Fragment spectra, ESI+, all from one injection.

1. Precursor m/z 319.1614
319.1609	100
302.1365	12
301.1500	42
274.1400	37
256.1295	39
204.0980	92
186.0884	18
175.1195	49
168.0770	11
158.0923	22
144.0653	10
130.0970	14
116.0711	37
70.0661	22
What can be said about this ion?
Ion C12H23N4O6+, likely [M+H]+ of C12H22N4O6; structure open. Class: Carboxylic acids and derivatives. Confidence 0.87. It comes off at 13 s.
Fragment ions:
70.0661 = C4H8N+
116.0711 = C5H10NO2+
130.0970 = C5H12N3O+ (loss of C7H11NO5)
144.0653 = C6H10NO3+ (loss of C6H13N3O3)
158.0923 = C6H12N3O2+ (loss of C6H11NO4)
168.0770 = C7H10N3O2+ (loss of C5H13NO4)
175.1195 = C6H15N4O2+ (loss of C6H8O4)
186.0884 = C7H12N3O3+ (loss of C5H11NO3)
204.0980 = C7H14N3O4+ (loss of C5H9NO2)
256.1295 = C11H18N3O4+ (loss of CH5NO2)
274.1400 = C11H20N3O5+ (loss of CH3NO)
301.1500 = C12H21N4O5+ (loss of H2O)
302.1365 = C12H20N3O6+ (loss of NH3)
319.1609 = precursor
Chance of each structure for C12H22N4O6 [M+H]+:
Imidazolone A, NC(CCCN=C1NC(=O)C(CC(O)C(O)CO)N1)C(=O)O: 0.42
NC1=NC(CC(O)C(O)CO)C(=O)N1CCCC(N)C(=O)O: 0.13
N=C1NC(=O)C(CC(O)C(O)CO)N1CCCC(N)C(=O)O: 0.05
CC1(O)NC(=NCCCC(N)C(=O)O)NC(C)(C(=O)O)C1O: 0.05
other: 0.35

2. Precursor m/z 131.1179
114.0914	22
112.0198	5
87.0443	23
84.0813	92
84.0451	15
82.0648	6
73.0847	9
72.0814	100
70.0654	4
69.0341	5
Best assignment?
Ion C6H15N2O+, likely [M+H]+ of C6H14N2O; structure open. Confidence 0.79. It comes off at 14 s.
Fragment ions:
69.0341 = C4H5O+ (loss of C2H10N2)
70.0654 = C4H8N+ (loss of C2H7NO)
72.0814 = C4H10N+ (loss of C2H5NO)
82.0648 = C5H8N+ (loss of CH7NO)
84.0813 = C5H10N+ (loss of CH5NO)
114.0914 = C6H12NO+ (loss of NH3)
Chance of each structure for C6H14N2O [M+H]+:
NCCCCNCC=O (in silico): 0.19
N-acetylputrescine, CC(=O)NCCCCN: 0.03
other: 0.78

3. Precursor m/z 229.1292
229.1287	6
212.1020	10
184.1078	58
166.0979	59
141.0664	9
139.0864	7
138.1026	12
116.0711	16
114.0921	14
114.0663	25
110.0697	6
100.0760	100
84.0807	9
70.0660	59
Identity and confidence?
Tentatively CC1NC(=NCCCC(N)C(=O)O)N=C1O (C9H16N4O3, [M+H]+). Class: Carboxylic acids and derivatives. Confidence 0.68. It comes off at 14 s.
Fragment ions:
70.0660 = C4H8N+ (loss of C5H9N3O3)
84.0807 = C5H10N+ (loss of C4H7N3O3)
100.0760 = C5H10NO+ (loss of C4H7N3O2)
114.0663 = C4H8N3O+ (loss of C5H9NO2)
114.0921 = C6H12NO+ (loss of C3H5N3O2)
116.0711 = C5H10NO2+ (loss of C4H7N3O)
138.1026 = C7H12N3+ (loss of C2H5NO3)
139.0864 = C7H11N2O+ (loss of C2H6N2O2)
141.0664 = C6H9N2O2+ (loss of C3H8N2O)
166.0979 = C8H12N3O+ (loss of CH5NO2)
184.1078 = C8H14N3O2+ (loss of CH3NO)
212.1020 = C9H14N3O3+ (loss of NH3)
229.1287 = precursor
Chance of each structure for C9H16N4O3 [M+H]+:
CC1NC(=NCCCC(N)C(=O)O)N=C1O: 0.68
CC1N=C(NC(CCCN)C(=O)O)NC1=O: 0.04
other: 0.28

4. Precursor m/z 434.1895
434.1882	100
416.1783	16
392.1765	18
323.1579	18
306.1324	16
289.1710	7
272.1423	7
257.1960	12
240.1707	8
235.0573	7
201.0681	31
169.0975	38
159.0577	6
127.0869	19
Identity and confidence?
Ion C17H32N5O4S2+, likely [M+H]+ of C17H31N5O4S2; structure open. Class: Carboxylic acids and derivatives. Confidence 0.83. It comes off at 24 s.
Fragment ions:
127.0869 = C6H11N2O+
159.0577 = C9H7N2O+
169.0975 = C8H13N2O2+
392.1765 = C15H30N5O3S2+ (loss of C2H2O)
416.1783 = C17H30N5O3S2+ (loss of H2O)
434.1882 = precursor

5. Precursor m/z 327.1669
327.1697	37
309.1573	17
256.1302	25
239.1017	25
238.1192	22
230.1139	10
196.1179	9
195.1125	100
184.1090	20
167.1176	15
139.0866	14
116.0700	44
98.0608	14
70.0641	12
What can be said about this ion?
Ion C14H23N4O5+, likely [M+H]+ of C14H22N4O5; structure open. Confidence 0.89. It comes off at 42 s.
Fragment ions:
70.0641 = C4H8N+
98.0608 = C5H8NO+
139.0866 = C7H11N2O+ (loss of C7H12N2O4)
167.1176 = C9H15N2O+ (loss of C5H8N2O4)
184.1090 = C8H14N3O2+ (loss of C6H9NO3)
195.1125 = C10H15N2O2+ (loss of C4H8N2O3)
230.1139 = C9H16N3O4+ (loss of C5H7NO)
238.1192 = C11H16N3O3+ (loss of C3H7NO2)
239.1017 = C11H15N2O4+ (loss of C3H8N2O)
256.1302 = C11H18N3O4+ (loss of C3H5NO)
309.1573 = C14H21N4O4+ (loss of H2O)
327.1697 = precursor
Chance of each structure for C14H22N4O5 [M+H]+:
Pro-Asn-Pro, NC(=O)CC(NC(=O)C1CCCN1)C(=O)N1CCCC1C(=O)O: 0.05
Asn-Pro-Pro, NC(=O)CC(N)C(=O)N1CCCC1C(=O)N1CCCC1C(=O)O: 0.05
other: 0.90

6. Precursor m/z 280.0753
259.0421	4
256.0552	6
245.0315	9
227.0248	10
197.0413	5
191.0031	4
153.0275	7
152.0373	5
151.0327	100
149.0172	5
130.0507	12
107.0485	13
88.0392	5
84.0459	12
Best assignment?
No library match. Candidate ion formulas, none certain: C12H14N3O3S+, score 0.38. Neutral losses: C5H7NO3 to 151.0327. Low-mass fragments fit 88.0392 C3H6NO2+, 84.0459 C4H6NO+. It comes off at 90 s.

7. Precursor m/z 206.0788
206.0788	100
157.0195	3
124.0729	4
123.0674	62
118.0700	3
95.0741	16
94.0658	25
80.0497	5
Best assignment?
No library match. Candidate ion formulas, none certain: C6H12N3O5+, score 0.24. It comes off at 174 s.

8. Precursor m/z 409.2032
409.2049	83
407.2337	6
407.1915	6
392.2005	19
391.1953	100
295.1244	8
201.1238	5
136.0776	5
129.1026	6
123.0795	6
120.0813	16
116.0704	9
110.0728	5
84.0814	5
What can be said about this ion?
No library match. No formula scored well. Neutral losses: H2O to 391.1953. Low-mass fragments fit 116.0704 C5H10NO2+, 84.0814 C5H10N+. It comes off at 193 s.

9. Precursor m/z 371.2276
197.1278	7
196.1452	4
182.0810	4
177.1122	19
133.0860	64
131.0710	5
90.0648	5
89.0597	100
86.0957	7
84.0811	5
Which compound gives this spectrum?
[M+H]+ of C16H34O9, probably Octaethylene glycol, OCCOCCOCCOCCOCCOCCOCCOCCO. Class: Organooxygen compounds. Confidence 0.88. It comes off at 200 s.
Fragment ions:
89.0597 = C4H9O2+ from *CCOCCO
131.0710 = C6H11O3+
133.0860 = C6H13O3+ from *CCOCCOCCO
177.1122 = C8H17O4+ from *CCOCCOCCOCCO
Chance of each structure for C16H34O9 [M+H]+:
Octaethylene glycol, OCCOCCOCCOCCOCCOCCOCCOCCO: 0.88
other: 0.12

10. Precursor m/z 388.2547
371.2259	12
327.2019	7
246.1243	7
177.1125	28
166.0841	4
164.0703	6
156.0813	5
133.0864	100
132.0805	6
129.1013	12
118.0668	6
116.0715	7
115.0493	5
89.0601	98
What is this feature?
[M+NH4]+ of C16H34O9, probably Octaethylene glycol, OCCOCCOCCOCCOCCOCCOCCOCCO. Class: Organooxygen compounds. Confidence 0.84. It comes off at 201 s.
Fragment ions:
89.0601 = C4H9O2+ from *CCOCCO
133.0864 = C6H13O3+ from *CCOCCOCCO
156.0813 = C11H10N+
164.0703 = C9H10NO2+
177.1125 = C8H17O4+ from *CCOCCOCCOCCO
327.2019 = C14H31O8+ from *OCCOCCOCCOCCOCCOCCOCCO
371.2259 = C16H35O9+ (loss of NH3)
Chance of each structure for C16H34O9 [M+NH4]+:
Octaethylene glycol, OCCOCCOCCOCCOCCOCCOCCOCCO: 0.84
other: 0.16

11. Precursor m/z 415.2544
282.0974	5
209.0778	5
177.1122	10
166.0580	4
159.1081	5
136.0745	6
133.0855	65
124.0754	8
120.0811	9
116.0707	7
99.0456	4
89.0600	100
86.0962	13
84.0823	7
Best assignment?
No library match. No formula scored well. Low-mass fragments fit 116.0707 C5H10NO2+, 89.0600 C4H9O2+, 86.0962 C5H12N+, 84.0823 C5H10N+. It comes off at 211 s.

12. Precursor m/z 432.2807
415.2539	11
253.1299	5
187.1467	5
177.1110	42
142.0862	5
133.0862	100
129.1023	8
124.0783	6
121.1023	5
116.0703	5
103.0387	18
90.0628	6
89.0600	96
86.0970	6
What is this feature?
[M+NH4]+ of C18H38O10, probably Nonaethylene glycol, OCCOCCOCCOCCOCCOCCOCCOCCOCCO. Class: Organooxygen compounds. Confidence 0.82. It comes off at 211 s.
Fragment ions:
89.0600 = C4H9O2+ from *CCOCCO
103.0387 = C4H7O3+
121.1023 = C9H13+
133.0862 = C6H13O3+ from *CCOCCOCCO
415.2539 = C18H39O10+ (loss of NH3)
Chance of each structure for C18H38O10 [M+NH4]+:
Nonaethylene glycol, OCCOCCOCCOCCOCCOCCOCCOCCOCCO: 0.82
other: 0.18

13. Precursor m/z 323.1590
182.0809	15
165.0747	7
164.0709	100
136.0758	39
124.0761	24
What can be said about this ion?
Best ion formula, uncertain: C16H23N2O5+. Confidence 0.51. It comes off at 220 s.
Fragment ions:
124.0761 = C7H10NO+ (loss of C9H13NO4)
136.0758 = C8H10NO+ (loss of C8H13NO4)
164.0709 = C9H10NO2+ (loss of C7H13NO3)
182.0809 = C9H12NO3+ (loss of C7H11NO2)

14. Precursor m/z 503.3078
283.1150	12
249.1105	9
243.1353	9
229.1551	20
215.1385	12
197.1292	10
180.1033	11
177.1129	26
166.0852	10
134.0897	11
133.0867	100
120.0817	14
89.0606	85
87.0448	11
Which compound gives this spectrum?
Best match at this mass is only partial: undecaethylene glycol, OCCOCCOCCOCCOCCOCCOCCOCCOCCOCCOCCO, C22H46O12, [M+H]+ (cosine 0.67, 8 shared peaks). No formula scored well. Low-mass fragments fit 89.0606 C4H9O2+, 87.0448 C4H7O2+. It comes off at 225 s.

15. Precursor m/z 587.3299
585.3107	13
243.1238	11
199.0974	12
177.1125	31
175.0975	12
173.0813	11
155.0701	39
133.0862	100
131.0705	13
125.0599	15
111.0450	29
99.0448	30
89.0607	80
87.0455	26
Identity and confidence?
Best ion formula, uncertain: C26H51O14+. Confidence 0.73. It comes off at 227 s.
Fragment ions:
87.0455 = C4H7O2+
89.0607 = C4H9O2+
99.0448 = C5H7O2+
111.0450 = C6H7O2+
125.0599 = C7H9O2+
131.0705 = C6H11O3+
133.0862 = C6H13O3+
155.0701 = C8H11O3+
173.0813 = C8H13O4+
175.0975 = C8H15O4+
177.1125 = C8H17O4+
199.0974 = C10H15O4+
243.1238 = C12H19O5+

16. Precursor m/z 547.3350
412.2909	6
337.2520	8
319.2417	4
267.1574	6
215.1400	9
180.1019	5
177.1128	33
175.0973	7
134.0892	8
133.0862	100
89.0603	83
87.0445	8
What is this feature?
[M+H]+ of C24H50O13, probably dodecaethylene glycol, OCCOCCOCCOCCOCCOCCOCCOCCOCCOCCOCCOCCO. Class: Organooxygen compounds. Confidence 0.73. It comes off at 230 s.
Fragment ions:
87.0445 = C4H7O2+
89.0603 = C4H9O2+ from *CCOCCO
133.0862 = C6H13O3+ from *CCOCCOCCO
175.0973 = C8H15O4+
177.1128 = C8H17O4+ from *CCOCCOCCOCCO
Chance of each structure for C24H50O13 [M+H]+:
dodecaethylene glycol, OCCOCCOCCOCCOCCOCCOCCOCCOCCOCCOCCOCCO: 0.73
other: 0.27

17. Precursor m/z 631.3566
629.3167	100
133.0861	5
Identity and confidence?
Best ion formula, uncertain: C28H55O15+. A better scan would help confirm this. Some main peaks are unassigned, so the spectrum may be mixed. It comes off at 233 s.

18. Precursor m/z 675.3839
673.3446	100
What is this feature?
Best ion formula, uncertain: C30H59O16+. Another ion of the same compound would help confirm this. Some main peaks are unassigned, so the spectrum may be mixed. It comes off at 239 s.

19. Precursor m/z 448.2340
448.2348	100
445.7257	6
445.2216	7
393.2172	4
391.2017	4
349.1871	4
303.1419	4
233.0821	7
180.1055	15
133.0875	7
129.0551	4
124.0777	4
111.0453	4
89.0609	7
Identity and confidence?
Best ion formula, uncertain: C22H35NNaO7+. Another ion of the same compound would help confirm this. Confidence 0.60. It comes off at 254 s.
Fragment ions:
89.0609 = C4H9O2+
111.0453 = C6H7O2+
124.0777 = C7H10NO+
129.0551 = C6H9O3+
133.0875 = C6H13O3+
303.1419 = C12H24NaO7+ (loss of C10H11N)

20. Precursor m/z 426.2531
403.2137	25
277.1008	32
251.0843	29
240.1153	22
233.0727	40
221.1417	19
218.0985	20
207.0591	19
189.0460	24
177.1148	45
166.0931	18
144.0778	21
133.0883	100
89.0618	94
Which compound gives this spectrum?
Best ion formula, uncertain: C22H36NO7+. A better scan would help confirm this. Confidence 0.73. It comes off at 255 s.
Fragment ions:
89.0618 = C4H9O2+
133.0883 = C6H13O3+
177.1148 = C8H17O4+
218.0985 = C16H12N+
221.1417 = C10H21O5+

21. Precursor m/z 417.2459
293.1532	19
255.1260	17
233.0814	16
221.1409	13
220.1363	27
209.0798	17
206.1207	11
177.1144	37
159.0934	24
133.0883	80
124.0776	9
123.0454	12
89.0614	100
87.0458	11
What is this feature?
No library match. No formula scored well. Low-mass fragments fit 89.0614 C4H9O2+, 87.0458 C4H7O2+. It comes off at 255 s.

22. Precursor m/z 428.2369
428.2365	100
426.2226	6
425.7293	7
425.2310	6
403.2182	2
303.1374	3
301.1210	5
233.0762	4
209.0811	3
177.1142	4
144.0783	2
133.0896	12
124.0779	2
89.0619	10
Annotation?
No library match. No formula scored well. Low-mass fragments fit 89.0619 C4H9O2+. It comes off at 256 s.

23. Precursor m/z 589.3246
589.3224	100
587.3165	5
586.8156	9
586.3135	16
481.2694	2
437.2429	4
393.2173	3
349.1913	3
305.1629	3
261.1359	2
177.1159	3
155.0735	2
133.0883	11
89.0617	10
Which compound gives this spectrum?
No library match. No formula scored well. Low-mass fragments fit 89.0617 C4H9O2+. It comes off at 258 s.

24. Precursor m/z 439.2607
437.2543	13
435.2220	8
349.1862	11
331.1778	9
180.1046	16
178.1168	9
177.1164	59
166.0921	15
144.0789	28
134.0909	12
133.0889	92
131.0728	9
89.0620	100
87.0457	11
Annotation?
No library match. No formula scored well. Low-mass fragments fit 89.0620 C4H9O2+, 87.0457 C4H7O2+. It comes off at 259 s.

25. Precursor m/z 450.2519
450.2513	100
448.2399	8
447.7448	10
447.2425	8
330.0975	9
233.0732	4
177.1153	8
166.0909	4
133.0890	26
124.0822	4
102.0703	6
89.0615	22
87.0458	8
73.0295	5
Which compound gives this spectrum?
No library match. No formula scored well. Low-mass fragments fit 89.0615 C4H9O2+, 87.0458 C4H7O2+, 73.0295 C3H5O2+. It comes off at 259 s.

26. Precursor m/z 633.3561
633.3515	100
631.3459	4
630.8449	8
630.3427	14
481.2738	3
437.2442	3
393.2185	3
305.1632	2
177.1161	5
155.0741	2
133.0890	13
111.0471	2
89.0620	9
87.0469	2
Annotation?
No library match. No formula scored well. Low-mass fragments fit 89.0620 C4H9O2+. It comes off at 263 s.

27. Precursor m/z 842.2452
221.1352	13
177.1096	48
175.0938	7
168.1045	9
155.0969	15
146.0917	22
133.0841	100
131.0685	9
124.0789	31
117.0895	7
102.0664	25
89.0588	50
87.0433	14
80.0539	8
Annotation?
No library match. No formula scored well. Low-mass fragments fit 146.0917 C5H12N3O2+, 89.0588 C4H9O2+, 87.0433 C4H7O2+. It comes off at 327 s.

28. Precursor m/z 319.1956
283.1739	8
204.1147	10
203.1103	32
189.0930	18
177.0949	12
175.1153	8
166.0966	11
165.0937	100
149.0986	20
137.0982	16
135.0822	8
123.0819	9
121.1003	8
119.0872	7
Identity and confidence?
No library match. Candidate ion formulas, none certain: C16H31O4S+, score 0.26. It comes off at 341 s.

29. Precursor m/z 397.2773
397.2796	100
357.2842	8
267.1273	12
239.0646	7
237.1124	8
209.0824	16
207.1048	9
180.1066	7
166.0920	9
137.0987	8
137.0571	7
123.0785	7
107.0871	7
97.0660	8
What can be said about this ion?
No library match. No formula scored well. Low-mass fragments fit 137.0987 C9H13O+, 107.0871 C8H11+. It comes off at 342 s.

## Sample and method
Organism or sample type: Homo sapiens
Mass spectrometer: maXis
Method: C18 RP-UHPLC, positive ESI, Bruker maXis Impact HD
Material: feces (swab extract)
Extract: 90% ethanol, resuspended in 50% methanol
Data set: feeding study
